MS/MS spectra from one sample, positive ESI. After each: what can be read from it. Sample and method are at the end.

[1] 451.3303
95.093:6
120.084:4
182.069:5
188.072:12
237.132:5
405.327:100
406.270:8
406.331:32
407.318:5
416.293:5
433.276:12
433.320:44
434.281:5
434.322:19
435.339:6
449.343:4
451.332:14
Mass differences fit H2O to 433.320, CH2O2 to 405.327. Tentative formulas, best first: C24H43N4O4+, score 0.15. It comes off at 473 s.

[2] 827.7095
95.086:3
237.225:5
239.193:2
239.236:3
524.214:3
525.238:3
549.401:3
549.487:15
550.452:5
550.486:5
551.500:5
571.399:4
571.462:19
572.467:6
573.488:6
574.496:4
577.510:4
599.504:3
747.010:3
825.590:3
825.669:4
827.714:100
Best ion formula, uncertain: C53H95O6+. It comes off at 548 s.

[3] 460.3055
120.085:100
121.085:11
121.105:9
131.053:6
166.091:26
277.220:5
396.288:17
Best ion formula, uncertain: C27H42NO5+. Some main peaks are unassigned, so the spectrum may be mixed. It comes off at 366 s.

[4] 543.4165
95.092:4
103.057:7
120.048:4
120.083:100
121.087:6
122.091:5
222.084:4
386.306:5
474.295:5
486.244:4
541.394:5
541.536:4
Best ion formula, uncertain: C33H55N2O4+. Some main peaks are unassigned, so the spectrum may be mixed. It comes off at 463 s.

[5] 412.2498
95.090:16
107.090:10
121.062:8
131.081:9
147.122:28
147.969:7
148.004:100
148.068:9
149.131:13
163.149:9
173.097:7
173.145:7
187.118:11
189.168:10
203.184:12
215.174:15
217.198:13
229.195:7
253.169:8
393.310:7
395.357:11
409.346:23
Tentatively the lipid FA 18:1 amide of taurine (C20H39NO4S, [M+Na]+). (p = 0.56). It comes off at 403 s.
Fragment ions: 203.184 = C12H27S+; 189.168 = C11H25S+; 187.118 = C10H19OS+; 173.097 = C12H13O+; 163.149 = C12H19+; 147.122 = C8H19S+; 121.062 = C6H10NaO+

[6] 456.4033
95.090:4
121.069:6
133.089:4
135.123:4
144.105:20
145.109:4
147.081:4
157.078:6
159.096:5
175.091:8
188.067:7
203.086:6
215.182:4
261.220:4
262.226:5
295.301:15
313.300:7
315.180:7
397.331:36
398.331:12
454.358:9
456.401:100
Composition C27H54NO4+; not identified further. It comes off at 400 s.

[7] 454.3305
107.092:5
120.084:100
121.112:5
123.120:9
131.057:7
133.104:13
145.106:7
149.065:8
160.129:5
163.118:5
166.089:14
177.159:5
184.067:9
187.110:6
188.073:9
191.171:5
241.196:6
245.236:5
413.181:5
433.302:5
C29H44NO3+; most likely C29H43NO3 as [M+H]+. No structure assigned. Some main peaks are unassigned, so the spectrum may be mixed. It comes off at 444 s.

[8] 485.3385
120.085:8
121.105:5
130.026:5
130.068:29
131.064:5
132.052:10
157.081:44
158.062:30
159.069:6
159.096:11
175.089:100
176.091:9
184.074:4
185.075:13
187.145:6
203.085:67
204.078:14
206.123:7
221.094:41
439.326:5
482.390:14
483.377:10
Best ion formula, uncertain: C29H45N2O4+. (p = 0.50). It comes off at 417 s.
Fragment ions: 221.094 = C11H13N2O3+; 203.085 = C16H11+; 187.145 = C9H19N2O2+; 175.089 = C10H11N2O+; 158.062 = C10H8NO+

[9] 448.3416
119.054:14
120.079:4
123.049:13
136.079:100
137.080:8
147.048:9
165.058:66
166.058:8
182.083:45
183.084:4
Best ion formula, uncertain: C27H46NO4+. This ion alone may not settle the call. Some main peaks are unassigned, so the spectrum may be mixed. It comes off at 438 s.

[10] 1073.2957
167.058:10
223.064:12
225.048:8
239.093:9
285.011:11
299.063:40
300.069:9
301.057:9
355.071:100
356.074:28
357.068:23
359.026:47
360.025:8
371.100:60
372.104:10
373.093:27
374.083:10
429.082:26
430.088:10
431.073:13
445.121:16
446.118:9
Reads as siloxane background ion. (p = 0.95). It comes off at 638 s.

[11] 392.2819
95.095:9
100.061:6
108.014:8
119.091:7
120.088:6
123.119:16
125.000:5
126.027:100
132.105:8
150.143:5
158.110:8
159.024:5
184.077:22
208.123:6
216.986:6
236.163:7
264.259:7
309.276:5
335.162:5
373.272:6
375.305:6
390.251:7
Best ion formula, uncertain: C20H42NO4S+. Some main peaks are unassigned, so the spectrum may be mixed. It comes off at 437 s.

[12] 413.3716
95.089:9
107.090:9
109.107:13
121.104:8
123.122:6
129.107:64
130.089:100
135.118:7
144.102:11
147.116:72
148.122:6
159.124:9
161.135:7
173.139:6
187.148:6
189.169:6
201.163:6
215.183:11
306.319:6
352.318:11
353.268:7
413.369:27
Fragments with one fitting formula: 135.118 C10H15+. It comes off at 352 s.

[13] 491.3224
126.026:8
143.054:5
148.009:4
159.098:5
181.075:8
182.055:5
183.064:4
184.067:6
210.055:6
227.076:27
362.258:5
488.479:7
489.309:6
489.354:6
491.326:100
Composition C29H44N2NaO3+; not identified further. This ion alone may not settle the call. It comes off at 441 s.

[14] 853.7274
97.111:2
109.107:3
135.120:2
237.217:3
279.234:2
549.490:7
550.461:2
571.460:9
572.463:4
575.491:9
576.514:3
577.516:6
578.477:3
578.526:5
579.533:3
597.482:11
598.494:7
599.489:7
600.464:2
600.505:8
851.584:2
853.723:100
Best ion formula, uncertain: C53H98NaO6+. (p = 0.56). It comes off at 550 s.
Fragment ions: 853.723 = precursor; 597.482 = C37H66NaO4+; 279.234 = C18H31O2+; 237.217 = C14H30NaO+

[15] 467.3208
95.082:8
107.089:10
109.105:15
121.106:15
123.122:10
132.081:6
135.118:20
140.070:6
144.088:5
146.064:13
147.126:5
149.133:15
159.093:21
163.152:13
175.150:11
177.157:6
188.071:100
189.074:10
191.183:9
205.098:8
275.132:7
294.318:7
Tentatively the lipid FA 18:2 amide of tryptophan (C29H42N2O3, [M+H]+). This scan alone may not settle the call. (p = 0.54). It comes off at 425 s.
Fragment ions: 205.098 = C11H13N2O2+; 188.071 = C11H10NO2+; 175.150 = C13H19+; 159.093 = C10H11N2+; 149.133 = C11H17+; 140.070 = C7H10NO2+; 135.118 = C10H15+; 132.081 = C9H10N+

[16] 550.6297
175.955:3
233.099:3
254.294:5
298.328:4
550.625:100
Best ion formula, uncertain: C38H80N+. This scan alone may not settle the call. It comes off at 537 s.

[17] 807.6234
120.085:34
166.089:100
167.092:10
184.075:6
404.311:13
Best ion formula, uncertain: C50H83N2O6+. This ion alone may not settle the call. Some main peaks are unassigned, so the spectrum may be mixed. It comes off at 445 s.

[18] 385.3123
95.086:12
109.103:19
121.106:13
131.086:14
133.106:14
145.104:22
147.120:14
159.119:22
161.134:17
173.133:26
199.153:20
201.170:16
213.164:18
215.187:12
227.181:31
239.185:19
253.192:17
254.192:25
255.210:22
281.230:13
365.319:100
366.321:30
Fragments with one fitting formula: 109.103 C8H13+. It comes off at 419 s.

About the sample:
Source given for the study: animalia
Acquired on: maXis
Preparation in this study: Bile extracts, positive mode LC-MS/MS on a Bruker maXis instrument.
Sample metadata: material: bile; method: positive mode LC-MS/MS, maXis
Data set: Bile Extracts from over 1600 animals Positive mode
Keywords: Bile Acids, Animals, Bile Salts
